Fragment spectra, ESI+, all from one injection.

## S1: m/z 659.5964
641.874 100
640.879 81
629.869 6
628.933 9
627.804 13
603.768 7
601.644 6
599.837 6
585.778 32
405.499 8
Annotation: Reads as inorganic or metal-containing ion. Retention time: 62.4 min.

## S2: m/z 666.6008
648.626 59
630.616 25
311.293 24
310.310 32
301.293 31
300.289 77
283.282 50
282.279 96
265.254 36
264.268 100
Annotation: Formula candidates: C41H80NO5+ (54% of fragment height). Retention time: 62.4 min.

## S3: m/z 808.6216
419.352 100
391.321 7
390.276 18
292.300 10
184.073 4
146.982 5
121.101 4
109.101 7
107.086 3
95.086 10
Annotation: Ion formula probably C47H87NO7P+. Retention time: 62.4 min.
Peak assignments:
  95.086 C7H11+
  109.101 C8H13+
  121.101 C9H13+
  292.300 C20H38N+
  390.276 C20H41NO4P+
  391.321 C25H43O3+
  419.352 C27H47O3+

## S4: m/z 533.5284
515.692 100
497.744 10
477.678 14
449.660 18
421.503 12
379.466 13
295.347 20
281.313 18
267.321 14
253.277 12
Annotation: Ion formula probably C36H69O2+. Some main peaks are unassigned, so the spectrum may be mixed. Retention time: 62.5 min.

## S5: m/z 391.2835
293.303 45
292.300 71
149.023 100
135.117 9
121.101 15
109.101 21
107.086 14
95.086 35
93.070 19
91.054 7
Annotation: C24H39O4+; most likely C24H38O4 as [M+H]+. No structure assigned. Retention time: 62.5 min.
Peak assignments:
  91.054 C7H7+
  93.070 C7H9+
  95.086 C7H11+
  107.086 C8H11+
  109.101 C8H13+
  121.101 C9H13+
  135.117 C10H15+
  149.023 C8H5O3+

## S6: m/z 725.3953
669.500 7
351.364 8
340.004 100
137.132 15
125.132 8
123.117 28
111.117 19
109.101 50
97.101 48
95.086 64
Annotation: By mass alone: 137.132 C10H17+, 125.132 C9H17+, 123.117 C9H15+, 111.117 C8H15+, 109.101 C8H13+, 97.101 C7H13+, 95.086 C7H11+. Retention time: 62.5 min.

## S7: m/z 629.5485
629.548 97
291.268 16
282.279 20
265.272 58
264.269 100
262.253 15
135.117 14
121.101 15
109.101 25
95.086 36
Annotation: Reads as inorganic or metal-containing ion. This scan alone may not settle the call. Retention time: 62.6 min.

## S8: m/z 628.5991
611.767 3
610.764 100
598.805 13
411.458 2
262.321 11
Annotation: Reads as inorganic or metal-containing ion. Retention time: 62.7 min.

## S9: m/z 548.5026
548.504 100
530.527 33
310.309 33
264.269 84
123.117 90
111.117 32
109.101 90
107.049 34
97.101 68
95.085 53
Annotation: Ion formula probably C35H66NO3+. Retention time: 62.7 min.
Peak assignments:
  95.085 C7H11+
  97.101 C7H13+
  107.049 C7H7O+
  109.101 C8H13+
  111.117 C8H15+
  123.117 C9H15+
  264.269 C18H34N+
  310.309 C20H40NO+
  548.504 C35H66NO3+ (precursor)

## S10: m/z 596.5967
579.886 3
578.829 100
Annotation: Ion formula probably C38H78NO3+. Some main peaks are unassigned, so the spectrum may be mixed. Retention time: 62.9 min.

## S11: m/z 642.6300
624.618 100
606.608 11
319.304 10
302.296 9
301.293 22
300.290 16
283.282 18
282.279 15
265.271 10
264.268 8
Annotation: Formula candidates: C40H85NO2P+ (51% of fragment height). Retention time: 63.2 min.

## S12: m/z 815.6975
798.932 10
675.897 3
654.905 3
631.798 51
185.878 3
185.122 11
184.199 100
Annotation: Ion formula probably C47H96N2O6P+. This scan alone may not settle the call. Some main peaks are unassigned, so the spectrum may be mixed. Retention time: 63.2 min.

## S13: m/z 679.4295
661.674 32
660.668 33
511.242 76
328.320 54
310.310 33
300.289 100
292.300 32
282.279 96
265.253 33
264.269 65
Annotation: No annotation. Retention time: 63.2 min.

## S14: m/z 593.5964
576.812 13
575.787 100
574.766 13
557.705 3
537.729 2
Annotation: Ion formula C38H77N2O2+; adduct and structure open. This scan alone may not settle the call. Retention time: 63.3 min.

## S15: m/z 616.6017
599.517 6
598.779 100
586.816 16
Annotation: Ion formula C41H78NO2+; adduct and structure open. This scan alone may not settle the call. Some main peaks are unassigned, so the spectrum may be mixed. Retention time: 63.3 min.

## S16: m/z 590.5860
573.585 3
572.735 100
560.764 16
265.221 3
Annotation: Ion formula C39H76NO2+; adduct and structure open. This scan alone may not settle the call. Some main peaks are unassigned, so the spectrum may be mixed. Retention time: 63.3 min.

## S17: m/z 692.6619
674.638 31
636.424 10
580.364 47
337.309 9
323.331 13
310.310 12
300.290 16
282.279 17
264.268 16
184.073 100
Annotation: Reads as inorganic or metal-containing ion. This scan alone may not settle the call. Retention time: 63.4 min.

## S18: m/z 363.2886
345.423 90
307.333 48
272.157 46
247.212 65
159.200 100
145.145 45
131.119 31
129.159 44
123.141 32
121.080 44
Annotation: Ion formula C23H39O3+; adduct and structure open. This scan alone may not settle the call. Some main peaks are unassigned, so the spectrum may be mixed. Retention time: 63.5 min.

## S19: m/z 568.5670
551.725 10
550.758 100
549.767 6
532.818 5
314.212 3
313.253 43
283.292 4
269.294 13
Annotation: Ion formula C36H74NO3+; adduct and structure open. This scan alone may not settle the call. Retention time: 63.6 min.

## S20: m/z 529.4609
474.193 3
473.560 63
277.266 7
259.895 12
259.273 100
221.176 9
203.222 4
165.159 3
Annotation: Ion formula C35H61O3+; adduct and structure open. This scan alone may not settle the call. Some main peaks are unassigned, so the spectrum may be mixed. Retention time: 63.7 min.

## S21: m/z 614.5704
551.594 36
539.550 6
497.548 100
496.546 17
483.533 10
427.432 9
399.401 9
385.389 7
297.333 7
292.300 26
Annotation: Ion formula probably C37H76NO5+. Another ion of the same compound would help confirm this. Retention time: 63.8 min.

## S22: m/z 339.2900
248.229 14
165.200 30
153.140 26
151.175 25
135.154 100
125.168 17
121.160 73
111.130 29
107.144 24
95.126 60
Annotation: Ion formula C21H39O3+; adduct and structure open. This scan alone may not settle the call. Some main peaks are unassigned, so the spectrum may be mixed. Retention time: 63.8 min.

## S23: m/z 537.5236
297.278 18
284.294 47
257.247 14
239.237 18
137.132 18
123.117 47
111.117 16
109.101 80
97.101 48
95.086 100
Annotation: Formula candidates: C35H69O3+ (70% of fragment height). If right, neutral C35H68O3, [M+H]+. Assuming C35H69O3+: main product ions: 297.278 C19H37O2+, 257.247 C16H33O2+, 239.237 C16H31O+, 137.132 C10H17+, 123.117 C9H15+, 111.117 C8H15+, 109.101 C8H13+, 97.101 C7H13+, 95.086 C7H11+. Retention time: 63.8 min.

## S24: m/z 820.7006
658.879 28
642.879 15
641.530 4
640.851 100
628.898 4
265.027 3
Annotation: Ion formula C50H94NO7+; adduct and structure open. This scan alone may not settle the call. Some main peaks are unassigned, so the spectrum may be mixed. Retention time: 63.9 min.

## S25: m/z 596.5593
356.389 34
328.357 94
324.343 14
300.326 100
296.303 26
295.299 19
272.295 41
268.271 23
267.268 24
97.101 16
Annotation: Ion formula probably C37H74NO4+. Retention time: 64.0 min.
Peak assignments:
  97.101 C7H13+
  267.268 C18H35O+
  272.295 C17H38NO+
  295.299 C20H39O+
  300.326 C19H42NO+
  328.357 C21H46NO+
  356.389 C23H50NO+

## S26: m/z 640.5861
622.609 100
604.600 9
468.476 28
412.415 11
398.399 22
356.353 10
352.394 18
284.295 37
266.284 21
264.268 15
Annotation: Ion formula C39H78NO5+; adduct and structure open. Likely class: Glycerolipids. Retention time: 64.0 min.
Peak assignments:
  264.268 C18H34N+
  266.284 C18H36N+
  284.295 C18H38NO+
  352.394 C24H50N+
  356.353 C22H46NO2+
  398.399 C25H52NO2+
  412.415 C26H54NO2+
  468.476 C30H62NO2+

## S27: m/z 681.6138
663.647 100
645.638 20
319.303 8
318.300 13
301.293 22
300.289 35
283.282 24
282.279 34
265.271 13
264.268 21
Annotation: Ion formula probably C41H81N2O5+. Another ion of the same compound would help confirm this. Some main peaks are unassigned, so the spectrum may be mixed. Retention time: 64.0 min.

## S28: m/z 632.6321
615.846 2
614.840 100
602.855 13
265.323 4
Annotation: Reads as inorganic or metal-containing ion. Retention time: 64.1 min.

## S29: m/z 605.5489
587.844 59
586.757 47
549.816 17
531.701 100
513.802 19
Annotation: Ion formula C39H73O4+; adduct and structure open. This scan alone may not settle the call. Retention time: 64.1 min.

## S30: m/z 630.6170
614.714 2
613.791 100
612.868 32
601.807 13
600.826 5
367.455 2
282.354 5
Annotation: Reads as inorganic or metal-containing ion. Retention time: 64.2 min.

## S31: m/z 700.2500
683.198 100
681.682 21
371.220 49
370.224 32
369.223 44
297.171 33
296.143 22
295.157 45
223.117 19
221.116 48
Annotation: Reads as siloxane background ion. This scan alone may not settle the call. Retention time: 64.2 min.

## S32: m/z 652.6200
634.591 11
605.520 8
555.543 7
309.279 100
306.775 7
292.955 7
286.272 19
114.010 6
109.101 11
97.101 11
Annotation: By mass alone: 109.101 C8H13+, 97.101 C7H13+. Formula candidates: C41H82NO4+ (53% of fragment height). Retention time: 64.2 min.

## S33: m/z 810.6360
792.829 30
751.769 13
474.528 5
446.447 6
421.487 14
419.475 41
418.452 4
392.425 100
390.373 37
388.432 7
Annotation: C47H89NO7P+; most likely C47H88NO7P as [M+H]+. No structure assigned. Likely class: Glycerophospholipids. This scan alone may not settle the call. Retention time: 64.4 min.
Peak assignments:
  390.373 C26H48NO+
  392.425 C27H54N+

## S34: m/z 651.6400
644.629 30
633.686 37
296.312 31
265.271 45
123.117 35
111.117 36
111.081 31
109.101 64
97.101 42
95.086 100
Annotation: By mass alone: 123.117 C9H15+, 111.117 C8H15+, 109.101 C8H13+, 97.101 C7H13+, 95.086 C7H11+. Retention time: 64.4 min.

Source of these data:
Sample origin: Homo sapiens
Mass spectrometer: LTQ Orbitrap Velos
Material: primary human airway epithelial cells
Treatment: icMERS-CoV infection
Method: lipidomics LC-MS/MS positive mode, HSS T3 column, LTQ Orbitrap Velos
Time: 0 h
Dataset: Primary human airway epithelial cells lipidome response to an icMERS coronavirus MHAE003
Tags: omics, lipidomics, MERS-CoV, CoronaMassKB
